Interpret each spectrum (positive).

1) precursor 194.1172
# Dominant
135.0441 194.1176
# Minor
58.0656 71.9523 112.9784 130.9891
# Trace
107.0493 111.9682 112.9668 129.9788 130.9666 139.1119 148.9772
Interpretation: Ion C11H16NO2+, likely [M]+ of C11H16NO2; structure open. (p = 0.80). Retention 6.1 min.
Annotated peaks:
- 58.0656 C3H8N+
- 135.0441 C8H7O2+ (C3H9N lost)
- 194.1176 C11H16NO2+ (precursor)
Candidates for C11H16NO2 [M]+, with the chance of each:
- (4-carboxyphenyl)methyl-trimethylazanium, C[N+](C)(C)Cc1ccc(C(=O)O)cc1 (48%)
- (3-carboxyphenyl)methyl-trimethylazanium, C[N+](C)(C)Cc1cccc(C(=O)O)c1 (3%)
- something else (49%)

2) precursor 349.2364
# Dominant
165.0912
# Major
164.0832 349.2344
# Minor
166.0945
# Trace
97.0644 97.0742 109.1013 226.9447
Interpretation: [M+H]+ of C21H32O4; best candidate, uncertain: 7'-Carboxy-alpha-chromanol, Cc1c(C)c2c(c(C)c1O)CCC(C)(CCCC(C)CCC(=O)O)O2. (p = 0.69). Retention 6.2 min.
Annotated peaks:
- 164.0832 C10H12O2+•
- 165.0912 C10H13O2+
- 349.2344 C21H33O4+ (precursor)
Candidates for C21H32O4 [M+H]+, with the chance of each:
- 7'-Carboxy-alpha-chromanol, Cc1c(C)c2c(c(C)c1O)CCC(C)(CCCC(C)CCC(=O)O)O2 (69%)
- something else (31%)

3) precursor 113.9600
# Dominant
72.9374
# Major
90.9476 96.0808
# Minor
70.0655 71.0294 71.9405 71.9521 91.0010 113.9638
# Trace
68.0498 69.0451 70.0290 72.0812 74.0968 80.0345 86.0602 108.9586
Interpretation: No formula scored well. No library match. Retention 6.1 min.

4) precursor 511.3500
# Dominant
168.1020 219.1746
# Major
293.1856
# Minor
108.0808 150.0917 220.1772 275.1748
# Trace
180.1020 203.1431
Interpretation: Low-mass fragments fit 150.0917 C9H12NO+, 108.0808 C7H10N+. Ranked ion formulas (unconfirmed): C31H47N2O4+, score 0.14. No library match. Retention 6.1 min.

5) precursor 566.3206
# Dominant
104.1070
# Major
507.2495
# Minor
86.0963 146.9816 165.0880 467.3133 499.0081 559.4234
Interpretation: A weak lead: LPC 20:4, C28H50NO7P, [M+Na]+. (p = 0.54). Retention 6.0 min.
Annotated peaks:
- 86.0963 C5H12N+
- 104.1070 C5H14NO+
- 146.9816 C2H5NaO4P+
- 165.0880 C8H14NaO2+
- 507.2495 C25H41NaO7P+ (C3H9N lost)

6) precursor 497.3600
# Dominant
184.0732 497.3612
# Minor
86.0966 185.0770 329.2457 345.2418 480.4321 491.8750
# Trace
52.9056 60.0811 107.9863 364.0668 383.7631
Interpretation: Low-mass fragments fit 86.0966 C5H12N+, 60.0811 C3H10N+. No formula scored well. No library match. Retention 6.1 min.

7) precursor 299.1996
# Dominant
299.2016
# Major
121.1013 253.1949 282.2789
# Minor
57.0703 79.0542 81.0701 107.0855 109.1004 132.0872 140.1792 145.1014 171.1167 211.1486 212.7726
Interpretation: Tentative composition C20H27O2+. (p = 0.74). Retention 6.1 min.
Annotated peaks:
- 57.0703 C4H9+
- 79.0542 C6H7+
- 81.0701 C6H9+
- 107.0855 C8H11+
- 109.1004 C8H13+
- 121.1013 C9H13+
- 145.1014 C11H13+
- 171.1167 C13H15+
- 211.1486 C16H19+ (C4H8O2 lost)
- 253.1949 C19H25+ (CH2O2 lost)
- 299.2016 C20H27O2+ (precursor)

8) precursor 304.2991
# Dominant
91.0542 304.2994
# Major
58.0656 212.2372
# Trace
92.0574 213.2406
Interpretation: [M]+ of C21H38N; probably Benzododecinium, CCCCCCCCCCCC[N+](C)(C)Cc1ccccc1 or a near isomer. Class: Benzene and substituted derivatives. (p = 0.82). Retention 6.2 min.
Annotated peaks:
- 58.0656 C3H8N+
- 91.0542 C7H7+
- 212.2372 C14H30N+ (C7H8 lost)
- 304.2994 C21H38N+ (precursor)
Candidates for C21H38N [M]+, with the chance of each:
- Benzododecinium, CCCCCCCCCCCC[N+](C)(C)Cc1ccccc1 (82%)
- something else (18%)

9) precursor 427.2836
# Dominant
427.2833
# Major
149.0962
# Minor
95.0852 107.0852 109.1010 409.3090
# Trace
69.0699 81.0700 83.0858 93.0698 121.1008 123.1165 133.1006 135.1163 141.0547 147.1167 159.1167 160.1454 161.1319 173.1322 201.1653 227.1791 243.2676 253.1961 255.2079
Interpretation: Tentative composition C27H39O4+. (p = 0.73). Retention 6.0 min.
Annotated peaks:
- 69.0699 C5H9+
- 81.0700 C6H9+
- 83.0858 C6H11+
- 93.0698 C7H9+
- 95.0852 C7H11+
- 107.0852 C8H11+
- 109.1010 C8H13+
- 121.1008 C9H13+
- 123.1165 C9H15+
- 133.1006 C10H13+
- 135.1163 C10H15+
- 141.0547 C7H9O3+
- 147.1167 C11H15+
- 149.0962 C10H13O+
- 159.1167 C12H15+
- 161.1319 C12H17+
- 173.1322 C13H17+
- 227.1791 C17H23+
- 253.1961 C19H25+
- 427.2833 C27H39O4+ (precursor)

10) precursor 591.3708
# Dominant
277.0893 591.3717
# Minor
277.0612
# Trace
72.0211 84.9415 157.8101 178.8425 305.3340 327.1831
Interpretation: [M+Na]+ of C28H56O11; best candidate, uncertain: CCCCCCCCCC(=O)OCCOCCOCCOCCOCCOCCOCCOCCOCCO. This ion alone may not settle the call. (p = 0.54). Retention 6.0 min.
Annotated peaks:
- 277.0893 C9H18NaO8+
- 591.3717 C28H56NaO11+ (precursor)

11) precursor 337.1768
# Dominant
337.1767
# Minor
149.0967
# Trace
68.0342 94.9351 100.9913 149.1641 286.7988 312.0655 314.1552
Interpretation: Tentative composition C18H21N6O+. A better scan would help confirm this. Retention 6.1 min.

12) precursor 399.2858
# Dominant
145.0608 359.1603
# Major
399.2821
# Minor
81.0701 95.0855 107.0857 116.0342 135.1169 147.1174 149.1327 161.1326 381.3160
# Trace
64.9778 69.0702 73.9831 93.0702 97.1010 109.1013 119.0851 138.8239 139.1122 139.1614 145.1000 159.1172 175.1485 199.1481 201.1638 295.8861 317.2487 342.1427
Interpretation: Low-mass fragments fit 161.1326 C12H17+, 149.1327 C11H17+, 147.1174 C11H15+, 145.0608 C5H9N2O3+, 135.1169 C10H15+, 116.0342 C4H6NO3+, 107.0857 C8H11+, 95.0855 C7H11+, 81.0701 C6H9+. No formula scored well. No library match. Retention 6.0 min.

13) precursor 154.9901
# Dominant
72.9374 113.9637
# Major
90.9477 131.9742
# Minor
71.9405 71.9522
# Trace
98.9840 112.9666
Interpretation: Likely inorganic or metal-containing ion. (p = 0.80). Retention 6.1 min.

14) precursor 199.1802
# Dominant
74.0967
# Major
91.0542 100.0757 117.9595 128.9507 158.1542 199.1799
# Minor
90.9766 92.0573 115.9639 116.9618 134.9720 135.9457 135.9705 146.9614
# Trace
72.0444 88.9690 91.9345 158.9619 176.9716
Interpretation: Tentative composition C11H23N2O+. (p = 0.55). Retention 6.2 min.
Annotated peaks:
- 72.0444 C3H6NO+
- 74.0967 C4H12N+
- 91.0542 C7H7+
- 100.0757 C5H10NO+ (C6H13N lost)
- 158.1542 C9H20NO+ (C2H3N lost)
- 199.1799 C11H23N2O+ (precursor)
Candidates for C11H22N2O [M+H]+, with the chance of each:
- 3-cyclohexyl-1,1-diethylurea, CCN(CC)C(=O)NC1CCCCC1 (41%)
- something else (59%)

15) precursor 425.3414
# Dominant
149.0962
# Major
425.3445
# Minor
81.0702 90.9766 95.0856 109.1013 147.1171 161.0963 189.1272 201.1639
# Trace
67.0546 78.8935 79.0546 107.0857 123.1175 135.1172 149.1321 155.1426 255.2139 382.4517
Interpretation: Ion C29H45O2+, likely [M+H]+ of C29H44O2; structure open. Class: Prenol lipids. (p = 0.84). Retention 6.2 min.
Annotated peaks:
- 79.0546 C6H7+
- 81.0702 C6H9+
- 95.0856 C7H11+
- 107.0857 C8H11+
- 109.1013 C8H13+
- 123.1175 C9H15+
- 147.1171 C11H15+
- 149.0962 C10H13O+
- 149.1321 C11H17+
- 161.0963 C11H13O+
- 189.1272 C13H17O+
- 201.1639 C15H21+
- 425.3445 C29H45O2+ (precursor)
Candidates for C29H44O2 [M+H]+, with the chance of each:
- alpha-Tocotrienol, CC(C)=CCCC(C)=CCCC(C)=CCCC1(C)CCc2c(C)c(O)c(C)c(C)c2O1 (50%)
- CC(=CCCC(C)=CCCC(C)=CCCC1(C)CCc2c(C)cc(C)c(C)c2O1)CO (in silico) (4%)
- something else (46%)

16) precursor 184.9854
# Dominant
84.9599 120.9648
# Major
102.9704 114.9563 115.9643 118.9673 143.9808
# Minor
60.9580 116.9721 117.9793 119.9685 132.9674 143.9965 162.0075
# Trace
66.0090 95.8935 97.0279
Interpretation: Likely inorganic or metal-containing ion. (p = 0.80). Retention 6.2 min.

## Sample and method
Organism: Rattus norvegicus
Acquired on: Q Exactive
Preparation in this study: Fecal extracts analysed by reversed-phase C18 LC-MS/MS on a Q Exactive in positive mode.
Treatment: control diet
Setting: chronic disruption of rhythms
Material: feces
Title: ONR Primary - Rat - fecal
MassIVE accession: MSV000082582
